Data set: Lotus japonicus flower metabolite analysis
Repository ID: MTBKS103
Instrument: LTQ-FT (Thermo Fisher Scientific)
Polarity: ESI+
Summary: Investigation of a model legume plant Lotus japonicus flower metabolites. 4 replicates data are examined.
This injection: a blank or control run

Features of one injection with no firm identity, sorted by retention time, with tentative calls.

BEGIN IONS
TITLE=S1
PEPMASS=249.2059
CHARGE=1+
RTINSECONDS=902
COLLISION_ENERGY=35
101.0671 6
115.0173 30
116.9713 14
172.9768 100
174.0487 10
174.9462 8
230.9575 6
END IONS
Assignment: Reads as inorganic or metal-containing ion. This scan alone may not settle the call.

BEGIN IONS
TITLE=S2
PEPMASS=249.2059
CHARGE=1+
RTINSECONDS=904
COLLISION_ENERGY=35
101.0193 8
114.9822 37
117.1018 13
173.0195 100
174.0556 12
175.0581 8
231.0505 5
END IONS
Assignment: Reads as inorganic or metal-containing ion. This scan alone may not settle the call.

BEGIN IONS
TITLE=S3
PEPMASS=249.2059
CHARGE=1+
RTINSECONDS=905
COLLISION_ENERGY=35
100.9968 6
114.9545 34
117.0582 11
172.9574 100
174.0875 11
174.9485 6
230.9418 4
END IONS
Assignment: Reads as inorganic or metal-containing ion. This scan alone may not settle the call.

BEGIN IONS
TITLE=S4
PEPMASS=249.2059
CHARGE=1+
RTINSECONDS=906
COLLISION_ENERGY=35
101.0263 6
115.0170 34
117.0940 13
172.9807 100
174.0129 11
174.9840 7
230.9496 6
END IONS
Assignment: Reads as inorganic or metal-containing ion. This scan alone may not settle the call.

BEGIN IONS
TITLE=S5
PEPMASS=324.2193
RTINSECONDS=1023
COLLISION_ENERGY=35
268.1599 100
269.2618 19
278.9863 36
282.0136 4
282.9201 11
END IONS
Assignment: Ion formula C18H30NO4+; adduct and structure open. Much of the strong signal is not assigned to this ion.

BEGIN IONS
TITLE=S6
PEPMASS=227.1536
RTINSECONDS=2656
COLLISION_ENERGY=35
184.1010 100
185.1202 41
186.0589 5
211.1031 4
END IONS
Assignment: Tentatively N-Isopropyl-N-phenyl-p-phenylenediamine, CC(C)Nc1ccc(Nc2ccccc2)cc1 or a related isomer (C15H18N2, [M+H]+).
Structure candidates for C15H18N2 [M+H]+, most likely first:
N-Isopropyl-N-phenyl-p-phenylenediamine, CC(C)Nc1ccc(Nc2ccccc2)cc1: 49%
other: 51%

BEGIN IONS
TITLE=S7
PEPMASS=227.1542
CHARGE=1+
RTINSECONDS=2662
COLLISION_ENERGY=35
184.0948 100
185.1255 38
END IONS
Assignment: Tentative composition C15H19N2+. Much of the strong signal is not assigned to this ion.

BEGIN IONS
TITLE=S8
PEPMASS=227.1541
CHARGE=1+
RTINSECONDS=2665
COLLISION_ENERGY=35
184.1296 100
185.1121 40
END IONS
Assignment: Tentative composition C15H19N2+. This scan alone may not settle the call. Much of the strong signal is not assigned to this ion.

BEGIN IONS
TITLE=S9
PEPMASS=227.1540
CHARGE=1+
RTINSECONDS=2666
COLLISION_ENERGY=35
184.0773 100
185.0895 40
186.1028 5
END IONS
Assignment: Tentative composition C15H19N2+. This scan alone may not settle the call. Much of the strong signal is not assigned to this ion.

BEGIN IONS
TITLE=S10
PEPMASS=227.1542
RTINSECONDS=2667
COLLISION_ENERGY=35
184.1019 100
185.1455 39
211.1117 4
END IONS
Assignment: Tentative composition C15H19N2+. Much of the strong signal is not assigned to this ion.

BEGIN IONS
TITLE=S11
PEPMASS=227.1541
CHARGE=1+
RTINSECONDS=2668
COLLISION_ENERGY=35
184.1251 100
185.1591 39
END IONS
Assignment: Tentative composition C15H19N2+. This scan alone may not settle the call.
Structure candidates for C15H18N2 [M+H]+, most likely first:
Pirlindole, Cc1ccc2c(c1)c1c3n2CCNC3CCC1: 26%
other: 74%

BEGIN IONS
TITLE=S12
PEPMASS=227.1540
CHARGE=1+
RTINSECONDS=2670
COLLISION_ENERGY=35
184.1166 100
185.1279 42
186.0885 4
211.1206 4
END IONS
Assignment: Tentative composition C15H19N2+. This scan alone may not settle the call. Much of the strong signal is not assigned to this ion.

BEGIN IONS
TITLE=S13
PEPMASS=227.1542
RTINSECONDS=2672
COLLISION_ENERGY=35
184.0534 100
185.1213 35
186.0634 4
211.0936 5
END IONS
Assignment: Tentative composition C15H19N2+. This scan alone may not settle the call. Much of the strong signal is not assigned to this ion.

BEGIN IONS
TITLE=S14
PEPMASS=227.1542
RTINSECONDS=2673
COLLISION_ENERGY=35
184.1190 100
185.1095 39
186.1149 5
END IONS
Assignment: Tentative composition C15H19N2+. This scan alone may not settle the call. Much of the strong signal is not assigned to this ion.

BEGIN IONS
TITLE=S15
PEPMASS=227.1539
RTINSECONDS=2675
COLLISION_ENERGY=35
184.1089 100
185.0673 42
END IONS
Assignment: Tentative composition C15H19N2+. This scan alone may not settle the call. Much of the strong signal is not assigned to this ion.

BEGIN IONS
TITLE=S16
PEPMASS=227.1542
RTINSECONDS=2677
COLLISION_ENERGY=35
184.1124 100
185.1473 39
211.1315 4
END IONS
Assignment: Ion C15H19N2+, likely [M+H]+ of C15H18N2; structure open.
Structure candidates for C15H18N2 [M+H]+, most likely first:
Pirlindole, Cc1ccc2c(c1)c1c3n2CCNC3CCC1: 32%
other: 68%

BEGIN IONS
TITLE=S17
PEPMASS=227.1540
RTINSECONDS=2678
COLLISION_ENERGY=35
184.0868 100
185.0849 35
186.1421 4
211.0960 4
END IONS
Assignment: Ion formula C15H19N2+; adduct and structure open. This scan alone may not settle the call. Much of the strong signal is not assigned to this ion.

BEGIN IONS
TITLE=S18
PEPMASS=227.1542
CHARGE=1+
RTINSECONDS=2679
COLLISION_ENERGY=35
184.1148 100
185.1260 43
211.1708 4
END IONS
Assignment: Tentative composition C15H19N2+. Much of the strong signal is not assigned to this ion.

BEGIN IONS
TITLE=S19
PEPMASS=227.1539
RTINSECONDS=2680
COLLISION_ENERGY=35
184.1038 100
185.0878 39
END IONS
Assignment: Tentatively N-Isopropyl-N-phenyl-p-phenylenediamine, CC(C)Nc1ccc(Nc2ccccc2)cc1 (C15H18N2, [M+H]+). Much of the strong signal is not assigned to this ion.
